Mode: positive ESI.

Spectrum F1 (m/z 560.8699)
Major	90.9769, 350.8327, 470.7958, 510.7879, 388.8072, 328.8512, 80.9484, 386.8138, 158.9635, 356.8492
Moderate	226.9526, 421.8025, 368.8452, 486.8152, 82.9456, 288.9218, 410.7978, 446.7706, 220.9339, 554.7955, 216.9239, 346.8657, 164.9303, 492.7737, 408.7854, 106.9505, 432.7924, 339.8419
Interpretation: Likely inorganic or metal-containing ion. Estimated probability 0.80. Elutes at 1.1 min. Energy setting: 30.

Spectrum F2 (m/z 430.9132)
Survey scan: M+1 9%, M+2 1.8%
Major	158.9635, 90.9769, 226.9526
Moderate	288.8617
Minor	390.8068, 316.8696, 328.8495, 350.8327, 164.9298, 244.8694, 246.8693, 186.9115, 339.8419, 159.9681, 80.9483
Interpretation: Reads as salt cluster ion (C6H6O12Na7+). Estimated probability 0.84. Elutes at 1.1 min. Energy setting: 30.

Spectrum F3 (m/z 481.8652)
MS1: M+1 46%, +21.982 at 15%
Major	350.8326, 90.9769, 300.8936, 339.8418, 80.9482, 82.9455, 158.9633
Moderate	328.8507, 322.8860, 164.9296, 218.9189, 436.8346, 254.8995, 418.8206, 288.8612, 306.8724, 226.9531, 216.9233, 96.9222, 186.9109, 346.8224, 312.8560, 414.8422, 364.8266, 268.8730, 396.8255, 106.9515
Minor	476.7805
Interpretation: Likely inorganic or metal-containing ion. Estimated probability 0.80. Elutes at 1.1 min. Energy setting: 30.

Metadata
Source: Homo sapiens
Instrument: Agilent 6545 QTOF
Preparation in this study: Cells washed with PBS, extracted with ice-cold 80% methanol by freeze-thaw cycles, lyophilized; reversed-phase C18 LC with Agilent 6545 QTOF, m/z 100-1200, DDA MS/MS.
Sample metadata: strain: MDA-MB-231; extract: 80% methanol; material: breast cancer cells; genotype: control (empty vector); chromatography: Reversed phase; Agilent InfityLab Poroshell 120 SB-C18 (100 x 2.1mm, 2.7um)
Title: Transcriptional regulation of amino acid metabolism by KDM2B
